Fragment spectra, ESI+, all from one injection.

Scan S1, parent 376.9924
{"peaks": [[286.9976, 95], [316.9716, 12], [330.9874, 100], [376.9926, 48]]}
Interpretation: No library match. Candidate ion formulas, none certain: C13H11Cl2N2O7+ (score 0.59, explains 95%); C14H10NaO9S+ (score 0.22, explains 95%); C12H11ClN2O8P+ (score 0.10, explains 95%). If right, neutral C13H10Cl2N2O7, [M+H]+. Assuming C13H11Cl2N2O7+: fragments: 330.9874 C12H9Cl2N2O5+, 286.9976 C11H9Cl2N2O3+. Mass differences fit CH2O2 to 330.9874, C2H4O2 to 316.9716. Observed at 135 s.

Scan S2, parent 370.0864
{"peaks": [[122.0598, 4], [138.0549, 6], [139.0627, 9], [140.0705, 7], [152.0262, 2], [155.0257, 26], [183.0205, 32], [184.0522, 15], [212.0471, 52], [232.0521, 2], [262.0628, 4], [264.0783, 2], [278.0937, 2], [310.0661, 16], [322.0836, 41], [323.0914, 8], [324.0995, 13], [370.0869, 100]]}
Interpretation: Fragment formulas: 322.0836 C16H17ClNO4+, 212.0471 C10H11ClNO2+, 183.0205 C9H8ClO2+, 155.0257 C8H8ClO+. Likely formula C17H20ClNO4S ([M+H]+, ion C17H21ClNO4S+). Likely class: Carboxylic acids and derivatives. Estimated probability 0.74. Observed at 143 s.
Possible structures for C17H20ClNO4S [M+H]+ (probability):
- COC(=O)C(c1ccccc1Cl)N1CCC(SC)C(=CC(=O)O)C1 (in silico): 0.17
- something else: 0.83

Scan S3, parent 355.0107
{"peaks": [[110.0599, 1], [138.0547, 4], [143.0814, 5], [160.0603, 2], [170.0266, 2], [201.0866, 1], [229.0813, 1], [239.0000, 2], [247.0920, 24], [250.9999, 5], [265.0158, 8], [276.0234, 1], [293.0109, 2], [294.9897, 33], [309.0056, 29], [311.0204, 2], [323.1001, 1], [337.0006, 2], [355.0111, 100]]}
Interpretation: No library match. No confident formula. Mass differences fit CH2O2 to 309.0056, C2H4O2 to 294.9897. Low-mass fragments fit 143.0814 C6H11N2O2+, 138.0547 C7H8NO2+. Observed at 144 s.

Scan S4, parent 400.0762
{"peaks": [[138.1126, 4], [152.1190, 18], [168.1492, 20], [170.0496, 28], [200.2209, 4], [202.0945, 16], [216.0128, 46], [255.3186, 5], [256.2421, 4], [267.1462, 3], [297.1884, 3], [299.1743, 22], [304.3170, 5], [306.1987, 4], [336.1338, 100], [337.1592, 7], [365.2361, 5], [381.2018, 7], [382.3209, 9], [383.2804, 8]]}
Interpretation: Ion formula C16H16F2N3O5S+; adduct and structure open. A better scan would help confirm this. Observed at 146 s.

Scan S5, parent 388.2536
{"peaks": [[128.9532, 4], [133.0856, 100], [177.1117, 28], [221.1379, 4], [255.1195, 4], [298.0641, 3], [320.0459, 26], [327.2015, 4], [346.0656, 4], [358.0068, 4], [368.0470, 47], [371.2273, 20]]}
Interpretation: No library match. No confident formula. Mass differences fit NH3 to 371.2273. Low-mass fragments fit 133.0856 C6H13O3+. Commonly read as 133.0856 (polyethylene glycol unit), though other structures fit. Observed at 149 s.

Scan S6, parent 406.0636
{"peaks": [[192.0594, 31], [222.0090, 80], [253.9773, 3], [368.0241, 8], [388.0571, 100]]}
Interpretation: Ion formula C16H15F2N3NaO4S+; adduct and structure open. A better scan would help confirm this. Estimated probability 0.98. Observed at 158 s.

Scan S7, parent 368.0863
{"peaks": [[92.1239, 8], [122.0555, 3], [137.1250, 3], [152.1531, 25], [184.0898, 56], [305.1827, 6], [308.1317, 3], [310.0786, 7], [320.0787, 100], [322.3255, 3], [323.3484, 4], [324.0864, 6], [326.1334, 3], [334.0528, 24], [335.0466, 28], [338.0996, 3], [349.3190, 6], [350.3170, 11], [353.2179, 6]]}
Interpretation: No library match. Candidate ion formulas, none certain: C16H16F2N3O3S+ (score 0.73, explains 37%). If right, neutral C16H15F2N3O3S, [M+H]+. Observed at 176 s.

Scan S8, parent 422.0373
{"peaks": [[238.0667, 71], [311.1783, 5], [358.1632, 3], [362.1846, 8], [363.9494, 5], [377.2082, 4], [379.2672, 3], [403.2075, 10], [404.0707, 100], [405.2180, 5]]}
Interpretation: Ion formula probably C16H15F2KN3O4S+. Another ion of the same compound would help confirm this. Much of the strong signal is not assigned to this ion. Observed at 178 s.

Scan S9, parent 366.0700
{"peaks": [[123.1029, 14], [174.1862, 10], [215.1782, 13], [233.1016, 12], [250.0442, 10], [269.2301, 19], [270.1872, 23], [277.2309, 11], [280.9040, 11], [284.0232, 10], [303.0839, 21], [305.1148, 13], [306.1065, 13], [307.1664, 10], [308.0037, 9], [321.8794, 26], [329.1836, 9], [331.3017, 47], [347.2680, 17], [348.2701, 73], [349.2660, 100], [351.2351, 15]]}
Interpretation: Ion formula C16H14F2N3O3S+; adduct and structure open. Another ion of the same compound would help confirm this. Much of the strong signal is not assigned to this ion. Observed at 180 s.

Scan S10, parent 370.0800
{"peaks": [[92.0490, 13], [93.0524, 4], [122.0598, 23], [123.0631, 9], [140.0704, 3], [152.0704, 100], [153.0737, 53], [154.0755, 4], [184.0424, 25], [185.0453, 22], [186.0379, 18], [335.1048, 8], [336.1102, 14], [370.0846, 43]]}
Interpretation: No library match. No confident formula. Low-mass fragments fit 152.0704 C8H10NO2+, 122.0598 C7H8NO+, 92.0490 C6H6N+. Observed at 189 s.

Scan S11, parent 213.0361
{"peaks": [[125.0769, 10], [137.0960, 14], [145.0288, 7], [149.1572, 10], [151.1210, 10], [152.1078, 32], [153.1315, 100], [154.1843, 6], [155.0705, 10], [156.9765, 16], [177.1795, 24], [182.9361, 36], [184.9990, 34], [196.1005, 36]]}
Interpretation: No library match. No confident formula. Observed at 426 s.

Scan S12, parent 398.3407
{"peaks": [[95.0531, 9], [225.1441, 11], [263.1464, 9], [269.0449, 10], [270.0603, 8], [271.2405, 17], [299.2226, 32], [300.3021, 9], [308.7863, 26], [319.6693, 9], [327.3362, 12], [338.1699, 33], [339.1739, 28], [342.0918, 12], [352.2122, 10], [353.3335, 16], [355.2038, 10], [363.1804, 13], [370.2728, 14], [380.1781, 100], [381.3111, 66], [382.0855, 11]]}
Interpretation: Ion formula probably C27H44NO+. Observed at 565 s.

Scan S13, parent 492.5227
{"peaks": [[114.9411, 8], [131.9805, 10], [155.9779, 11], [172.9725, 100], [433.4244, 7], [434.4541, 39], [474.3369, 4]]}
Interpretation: Likely inorganic or metal-containing ion. Estimated probability 0.65. Observed at 622 s.

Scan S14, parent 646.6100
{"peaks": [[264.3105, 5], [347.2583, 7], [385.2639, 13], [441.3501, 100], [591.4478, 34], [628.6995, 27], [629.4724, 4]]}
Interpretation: Ion formula probably C42H80NO3+. A better scan would help confirm this. Observed at 1485 s.

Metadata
Organism: Homo sapiens
MS platform: LTQ Velos ETD
Preparation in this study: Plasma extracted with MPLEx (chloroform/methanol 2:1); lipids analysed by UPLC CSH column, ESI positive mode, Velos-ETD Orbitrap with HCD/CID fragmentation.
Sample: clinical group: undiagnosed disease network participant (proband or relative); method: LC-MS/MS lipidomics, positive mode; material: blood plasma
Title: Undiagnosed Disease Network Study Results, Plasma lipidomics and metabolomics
